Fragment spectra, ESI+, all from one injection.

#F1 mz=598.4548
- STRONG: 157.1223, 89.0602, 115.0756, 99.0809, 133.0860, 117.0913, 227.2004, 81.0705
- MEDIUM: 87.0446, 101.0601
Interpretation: Fragments with one fitting formula: 117.0913 C6H13O2+, 115.0756 C6H11O2+, 101.0601 C5H9O2+, 99.0809 C6H11O+, 89.0602 C4H9O2+, 87.0446 C4H7O2+, 81.0705 C6H9+. Commonly read as 89.0602 (polyethylene glycol unit), though other structures fit. No formula scored well. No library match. RT = 318 s

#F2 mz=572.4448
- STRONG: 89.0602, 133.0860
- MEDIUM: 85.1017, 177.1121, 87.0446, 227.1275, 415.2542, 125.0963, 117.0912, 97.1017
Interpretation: Fragments with one fitting formula: 125.0963 C8H13O+, 117.0912 C6H13O2+, 97.1017 C7H13+, 89.0602 C4H9O2+, 87.0446 C4H7O2+, 85.1017 C6H13+. Commonly read as 89.0602 (polyethylene glycol unit), though other structures fit. No formula scored well. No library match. RT = 311 s

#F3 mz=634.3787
- STRONG: 89.0602 [C4H9O2+], 227.1275 [C12H19O4+], 133.0861, 125.0963 [C8H13O+], 189.1122 [C9H17O4+], 107.0858 [C8H11+], 97.1016 [C7H13+], 411.2378 [C22H35O7+], 95.0860 [C7H11+], 81.0705 [C6H9+]
Interpretation: Best ion formula, uncertain: C31H56NO12+. (p = 0.86). RT = 302 s

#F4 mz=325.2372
- STRONG: 95.0860 [C7H11+], 81.0705 [C6H9+], 129.0547 [C6H9O3+ (loss of C13H24O)], 121.1013 [C9H13+], 109.1015 [C8H13+], 93.0703 [C7H9+], 97.0652 [C6H9O+], 135.1168 [C10H15+ (loss of C9H18O4)], 83.0861 [C6H11+], 107.0859 [C8H11+]
Interpretation: A weak lead: MG 16:3, C19H32O4, [M+H]+. (p = 0.51). RT = 305 s

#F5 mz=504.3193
- STRONG: 89.0602 [C4H9O2+], 407.3365 [C22H47O6+ (loss of H3NO3S)], 133.0860, 408.3399
- MEDIUM: 239.1487 [C10H23O6+], 85.1017 [C6H13+], 177.1120 [C8H17O4+], 257.2472 [C16H33O2+]
- WEAK: 90.0635, 151.0965 [C6H15O4+]
Interpretation: Likely C12-alkyl-5-ethoxy-sulfate, CCCCCCCCCCCCOCCOCCOCCOCCOCCOS(=O)(=O)O or a close isomer (C22H46O9S, [M+NH4]+). (p = 0.74). RT = 315 s.
Possible structures for C22H46O9S [M+NH4]+ (probability): C12-alkyl-5-ethoxy-sulfate, CCCCCCCCCCCCOCCOCCOCCOCCOCCOS(=O)(=O)O (0.74); not listed (0.26)

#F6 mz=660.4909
- STRONG: 89.0602 [C4H9O2+], 133.0860
- MEDIUM: 177.1122 [C8H17O4+], 85.1018 [C6H13+], 87.0446 [C4H7O2+], 117.0913 [C6H13O2+]
- WEAK: 83.0861 [C6H11+], 90.0635, 95.0860 [C7H11+], 134.0894
Interpretation: Tentatively CCCCCCCCCCOCCOCCOCCOCCOCCOCCOCCOCCOCCOCCOCCO or a related isomer (C32H66O12, [M+NH4]+). Class: Organooxygen compounds. (p = 0.57). RT = 313 s.
Possible structures for C32H66O12 [M+NH4]+ (probability): CCCCCCCCCCOCCOCCOCCOCCOCCOCCOCCOCCOCCOCCOCCO (0.57); not listed (0.43)

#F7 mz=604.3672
- STRONG: 227.1276 [C12H19O4+], 189.1121 [C9H17O4+], 125.0962 [C8H13O+], 89.0602 [C4H9O2+], 399.2375 [C21H35O7+], 97.1016 [C7H13+], 133.0860, 109.1015 [C8H13+], 397.2218 [C21H33O7+]
- MEDIUM: 569.3311 [C30H49O10+ (loss of H2O + NH3)]
Interpretation: Best ion formula, uncertain: C30H54NO11+. RT = 306 s

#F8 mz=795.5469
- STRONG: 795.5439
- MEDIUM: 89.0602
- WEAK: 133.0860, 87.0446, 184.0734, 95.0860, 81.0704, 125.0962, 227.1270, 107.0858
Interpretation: Fragments with one fitting formula: 107.0858 C8H11+, 95.0860 C7H11+, 89.0602 C4H9O2+, 87.0446 C4H7O2+, 81.0704 C6H9+. Commonly read as 89.0602 (polyethylene glycol unit), though other structures fit. No formula scored well. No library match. RT = 309 s

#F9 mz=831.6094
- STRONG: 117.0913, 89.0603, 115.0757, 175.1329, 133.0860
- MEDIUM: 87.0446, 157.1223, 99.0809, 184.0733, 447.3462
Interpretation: Fragments with one fitting formula: 117.0913 C6H13O2+, 115.0757 C6H11O2+, 99.0809 C6H11O+, 89.0603 C4H9O2+, 87.0446 C4H7O2+. Commonly read as 89.0603 (polyethylene glycol unit), though other structures fit. No formula scored well. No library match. RT = 317 s

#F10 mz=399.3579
- STRONG: 296.2946 [C19H38NO+ (loss of C4H9NO2)], 297.2978
- MEDIUM: 89.0602, 151.0964
- WEAK: 133.0860, 85.1017, 319.2840
Interpretation: Likely pendecamaine, CCCCCCCCCCCCCCCC(=O)NCCC[N+](C)(C)CC(=O)[O-] or a close isomer (C23H46N2O3, [M+H]+). Class: Carboxylic acids and derivatives. (p = 0.80). RT = 312 s.
Possible structures for C23H46N2O3 [M+H]+ (probability): pendecamaine, CCCCCCCCCCCCCCCC(=O)NCCC[N+](C)(C)CC(=O)[O-] (0.80); not listed (0.20)

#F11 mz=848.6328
- STRONG: 117.0913 [C6H13O2+], 175.1329 [C9H19O3+]
- MEDIUM: 115.0756 [C6H11O2+], 233.1746 [C12H25O4+], 89.0602 [C4H9O2+ (piece *COC(C)CO)], 87.0446 [C4H7O2+], 133.0860, 99.0808 [C6H11O+], 447.3465 [C28H47O4+], 184.0734
Interpretation: [M+NH4]+ of C42H86O15, probably CC(O)COC(C)COC(C)COC(C)COC(C)COC(C)COC(C)COC(C)COC(C)COC(C)COC(C)COC(C)COC(C)COC(C)CO. (p = 0.77). RT = 316 s.
Possible structures for C42H86O15 [M+NH4]+ (probability): CC(O)COC(C)COC(C)COC(C)COC(C)COC(C)COC(C)COC(C)COC(C)COC(C)COC(C)COC(C)COC(C)COC(C)CO (0.77); not listed (0.23)

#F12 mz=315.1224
- STRONG: 149.0596 [C9H9O2+ (loss of C9H10O3)]
- MEDIUM: 105.0338 [C7H5O+], 150.0629
Interpretation: [M+H]+ of C18H18O5; best candidate, uncertain: Diethylene glycol dibenzoate, O=C(OCCOCCOC(=O)c1ccccc1)c1ccccc1. (p = 0.54). RT = 303 s.
Possible structures for C18H18O5 [M+H]+ (probability): Diethylene glycol dibenzoate, O=C(OCCOCCOC(=O)c1ccccc1)c1ccccc1 (0.54); not listed (0.46)

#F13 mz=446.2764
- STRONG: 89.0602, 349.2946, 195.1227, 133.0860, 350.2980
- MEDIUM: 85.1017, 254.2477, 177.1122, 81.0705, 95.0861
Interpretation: Fragments with one fitting formula: 95.0861 C7H11+, 89.0602 C4H9O2+, 85.1017 C6H13+, 81.0705 C6H9+. Commonly read as 89.0602 (polyethylene glycol unit), though other structures fit. No formula scored well. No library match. RT = 303 s

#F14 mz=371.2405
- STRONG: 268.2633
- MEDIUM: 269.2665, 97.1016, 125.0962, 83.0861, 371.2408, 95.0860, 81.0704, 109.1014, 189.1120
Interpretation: Best ion formula, uncertain: C20H35O6+. This scan alone may not settle the call. Much of the strong signal is not assigned to this ion. RT = 306 s

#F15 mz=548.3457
- STRONG: 89.0602 [C4H9O2+], 133.0860, 451.3626 [C24H51O7+ (loss of H3NO3S)]
- MEDIUM: 177.1120 [C8H17O4+], 452.3659, 85.1017 [C6H13+], 283.1748 [C12H27O7+], 257.2472 [C16H33O2+], 468.3890
- WEAK: 90.0635
Interpretation: Tentatively CCCCCCCCCCCCOCCOCCOCCOCCOCCOCCOS(=O)(=O)O or a related isomer (C24H50O10S, [M+NH4]+). (p = 0.70). RT = 320 s.
Possible structures for C24H50O10S [M+NH4]+ (probability): CCCCCCCCCCCCOCCOCCOCCOCCOCCOCCOS(=O)(=O)O (0.70); not listed (0.30)

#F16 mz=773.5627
- STRONG: 117.0913 [C6H13O2+], 175.1329 [C9H19O3+]
- MEDIUM: 115.0757 [C6H11O2+], 89.0602 [C4H9O2+], 99.0809 [C6H11O+], 233.1746 [C12H25O4+], 133.0860, 447.3470, 118.0945, 87.0447 [C4H7O2+]
Interpretation: [M+H]+ of C39H80O14; best candidate, uncertain: CC(O)COC(C)COC(C)COC(C)COC(C)COC(C)COC(C)COC(C)COC(C)COC(C)COC(C)COC(C)COC(C)CO. Class: Organooxygen compounds. This scan alone may not settle the call. (p = 0.59). RT = 308 s.
Possible structures for C39H80O14 [M+H]+ (probability): CC(O)COC(C)COC(C)COC(C)COC(C)COC(C)COC(C)COC(C)COC(C)COC(C)COC(C)COC(C)COC(C)CO (0.59); not listed (0.41)

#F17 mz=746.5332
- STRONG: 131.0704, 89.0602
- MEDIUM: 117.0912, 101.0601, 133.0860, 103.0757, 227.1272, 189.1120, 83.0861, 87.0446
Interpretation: Tentative formulas, best first: C40H77NO9P+ (100% of fragment height). The first would be C40H76NO9P as [M+H]+. Under C40H77NO9P+: peaks explained: 227.1272 C12H19O4+, 189.1120 C9H17O4+, 131.0704 C6H11O3+, 117.0912 C6H13O2+, 103.0757 C5H11O2+, 101.0601 C5H9O2+, 87.0446 C4H7O2+, 83.0861 C6H11+. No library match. RT = 302 s

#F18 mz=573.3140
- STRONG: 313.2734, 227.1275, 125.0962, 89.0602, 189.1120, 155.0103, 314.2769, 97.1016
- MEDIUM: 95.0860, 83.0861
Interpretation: Fragments with one fitting formula: 97.1016 C7H13+, 95.0860 C7H11+, 89.0602 C4H9O2+, 83.0861 C6H11+. Commonly read as 89.0602 (polyethylene glycol unit), though other structures fit. No formula scored well. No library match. RT = 302 s

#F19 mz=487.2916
- STRONG: 89.0602 [C4H9O2+], 133.0860
- MEDIUM: 407.3364 [C22H47O6+ (loss of SO3)], 239.1487 [C10H23O6+], 85.1017 [C6H13+], 177.1120 [C8H17O4+], 408.3375, 90.0634
- WEAK: 257.2473 [C16H33O2+], 134.0892
Interpretation: Tentatively C12-alkyl-5-ethoxy-sulfate, CCCCCCCCCCCCOCCOCCOCCOCCOCCOS(=O)(=O)O or a related isomer (C22H46O9S, [M+H]+). (p = 0.62). RT = 315 s.
Possible structures for C22H46O9S [M+H]+ (probability): C12-alkyl-5-ethoxy-sulfate, CCCCCCCCCCCCOCCOCCOCCOCCOCCOS(=O)(=O)O (0.62); not listed (0.38)

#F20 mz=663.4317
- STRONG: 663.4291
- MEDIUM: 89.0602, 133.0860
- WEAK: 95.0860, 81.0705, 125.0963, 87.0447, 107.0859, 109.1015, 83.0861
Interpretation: Fragments with one fitting formula: 125.0963 C8H13O+, 109.1015 C8H13+, 107.0859 C8H11+, 95.0860 C7H11+, 89.0602 C4H9O2+, 87.0447 C4H7O2+, 83.0861 C6H11+, 81.0705 C6H9+. Commonly read as 89.0602 (polyethylene glycol unit), though other structures fit. No formula scored well. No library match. RT = 307 s

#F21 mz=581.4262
- STRONG: 157.1223 [C9H17O2+], 99.0809 [C6H11O+], 115.0757 [C6H11O2+]
- MEDIUM: 117.0913 [C6H13O2+], 81.0705 [C6H9+], 101.0965 [C6H13O+], 227.2004 [C14H27O2+], 158.1258, 97.0652 [C6H9O+], 89.0603 [C4H9O2+]
Interpretation: Ion C30H61O10+, likely [M+H]+ of C30H60O10; structure open. (p = 0.80). RT = 314 s.
Possible structures for C30H60O10 [M+H]+ (probability): C=CCOCC(C)OCC(C)OCC(C)OCC(C)OCC(C)OCC(C)OCC(C)OCC(C)OCC(C)O (in silico) (0.06); 1,5,9,13,17,21,25,29,33,37-decaoxacyclotetracontane, C1COCCCOCCCOCCCOCCCOCCCOCCCOCCCOCCCOCCCOC1 (0.05); not listed (0.89)

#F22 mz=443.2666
- STRONG: 89.0602 [C4H9O2+], 133.0860, 195.1227 [C8H19O5+], 363.3102 [C20H43O5+ (loss of SO3)]
- MEDIUM: 85.1017 [C6H13+], 177.1121 [C8H17O4+], 364.3135, 107.0706 [C4H11O3+], 151.0964 [C6H15O4+]
- WEAK: 90.0635
Interpretation: Likely CCCCCCCCCCCCOCCOCCOCCOCCOS(=O)(=O)O or a close isomer (C20H42O8S, [M+H]+). (p = 0.73). RT = 314 s.
Possible structures for C20H42O8S [M+H]+ (probability): CCCCCCCCCCCCOCCOCCOCCOCCOS(=O)(=O)O (0.73); not listed (0.27)

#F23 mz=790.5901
- STRONG: 117.0913 [C6H13O2+], 175.1329 [C9H19O3+]
- MEDIUM: 115.0757 [C6H11O2+], 233.1746 [C12H25O4+], 89.0602 [C4H9O2+ (piece *COC(C)CO)], 133.0861, 118.0945, 99.0809 [C6H11O+], 87.0446 [C4H7O2+]
- WEAK: 447.3464
Interpretation: [M+NH4]+ of C39H80O14, probably CC(O)COC(C)COC(C)COC(C)COC(C)COC(C)COC(C)COC(C)COC(C)COC(C)COC(C)COC(C)COC(C)CO. (p = 0.74). RT = 308 s.
Possible structures for C39H80O14 [M+NH4]+ (probability): CC(O)COC(C)COC(C)COC(C)COC(C)COC(C)COC(C)COC(C)COC(C)COC(C)COC(C)COC(C)COC(C)CO (0.74); not listed (0.26)

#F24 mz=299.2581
- STRONG: 100.0761, 95.0860 [C7H11+], 81.0705 [C6H9+], 83.0861 [C6H11+], 97.1016 [C7H13+]
- MEDIUM: 109.1015 [C8H13+ (loss of C10H22O3)], 123.1170 [C9H15+ (loss of C9H20O3)], 141.1273 [C9H17O+ (loss of C9H18O2)], 85.1017 [C6H13+], 155.1430 [C10H19O+ (loss of C8H16O2)]
Interpretation: Ion C18H35O3+, likely [M+H]+ of C18H34O3; structure open. (p = 0.77). RT = 308 s.
Possible structures for C18H34O3 [M+H]+ (probability): FA 18:1+1O, CCCCCCCCC1OC1CCCCCCCC(=O)O (0.22); not listed (0.78)

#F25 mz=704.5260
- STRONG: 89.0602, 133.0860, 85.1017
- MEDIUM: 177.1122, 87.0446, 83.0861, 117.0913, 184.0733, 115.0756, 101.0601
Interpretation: Fragments with one fitting formula: 117.0913 C6H13O2+, 115.0756 C6H11O2+, 101.0601 C5H9O2+, 89.0602 C4H9O2+, 87.0446 C4H7O2+, 85.1017 C6H13+, 83.0861 C6H11+. Commonly read as 89.0602 (polyethylene glycol unit), though other structures fit. No formula scored well. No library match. RT = 308 s

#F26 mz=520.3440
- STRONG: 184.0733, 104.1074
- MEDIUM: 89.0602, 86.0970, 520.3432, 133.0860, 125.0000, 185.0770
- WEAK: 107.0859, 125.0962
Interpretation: Tentative formulas, best first: C33H46NO4+ (91% of fragment height). Under C33H46NO4+: main product ions: 125.0962 C8H13O+, 107.0859 C8H11+, 104.1074 C5H14NO+, 86.0970 C5H12N+. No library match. RT = 304 s

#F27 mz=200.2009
- STRONG: 200.2008 [C12H26NO+ (precursor)]
- MEDIUM: 88.0762 [C4H10NO+ (loss of C8H16)], 102.0917 [C5H12NO+ (loss of C7H14)]
- WEAK: 116.1072 [C6H14NO+ (loss of C6H12)], 145.1011, 159.1169, 81.0704 [C6H9+ (loss of C6H17NO)], 83.0861 [C6H11+ (loss of C6H15NO)], 95.0859 [C7H11+ (loss of C5H15NO)], 131.0855
Interpretation: Likely Dodecanamide, CCCCCCCCCCCC(N)=O or a close isomer (C12H25NO, [M+H]+). (p = 0.74). RT = 308 s.
Possible structures for C12H25NO [M+H]+ (probability): Dodecanamide, CCCCCCCCCCCC(N)=O (0.74); not listed (0.26)

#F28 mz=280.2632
- STRONG: 95.0860 [C7H11+ (loss of C11H23NO)], 81.0705 [C6H9+ (loss of C12H25NO)], 109.1015 [C8H13+ (loss of C10H21NO)], 263.2366 [C18H31O+ (loss of NH3)], 245.2262 [C18H29+ (loss of H2O + NH3)], 83.0861 [C6H11+ (loss of C12H23NO)], 280.2632 [C18H34NO+ (precursor)], 97.1016 [C7H13+ (loss of C11H21NO)], 123.1170 [C9H15+ (loss of C9H19NO)], 133.1012
Interpretation: Likely the lipid FA 18:2 amide (C18H33NO, [M+H]+). (p = 0.79). RT = 310 s

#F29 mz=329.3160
- STRONG: 268.2634 [C17H34NO+ (loss of C2H7NO)]
- MEDIUM: 269.2666, 329.3163 [C19H41N2O2+ (precursor)], 95.0860 [C7H11+]
- WEAK: 81.0705 [C6H9+], 109.1015 [C8H13+], 121.1014, 83.0861, 135.1169, 93.0703
Interpretation: Likely N,N-dimethyl-3-(tetradecanoylamino)propan-1-amine oxide, CCCCCCCCCCCCCC(=O)NCCC[N+](C)(C)[O-] or a close isomer (C19H40N2O2, [M+H]+). Class: Fatty Acyls. (p = 0.71). RT = 304 s.
Possible structures for C19H40N2O2 [M+H]+ (probability): N,N-dimethyl-3-(tetradecanoylamino)propan-1-amine oxide, CCCCCCCCCCCCCC(=O)NCCC[N+](C)(C)[O-] (0.71); not listed (0.29)

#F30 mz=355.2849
- STRONG: 95.0860 [C7H11+], 81.0705 [C6H9+], 109.1015 [C8H13+], 245.2262 [C18H29+ (loss of C3H10O4)], 121.1013 [C9H13+], 263.2368 [C18H31O+ (loss of C3H8O3)], 83.0861 [C6H11+], 339.1589, 123.1170 [C9H15+], 93.0703 [C7H9+]
Interpretation: Ion C21H39O4+, likely [M+H]+ of C21H38O4; structure open. (p = 0.94). RT = 313 s

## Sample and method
Organism: Homo sapiens
Acquired on: Q Exactive
Preparation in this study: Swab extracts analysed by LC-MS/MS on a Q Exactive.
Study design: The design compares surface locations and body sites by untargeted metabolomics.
Sample metadata: material: skin swab
Project: MS Human habitat Group 3
Keywords: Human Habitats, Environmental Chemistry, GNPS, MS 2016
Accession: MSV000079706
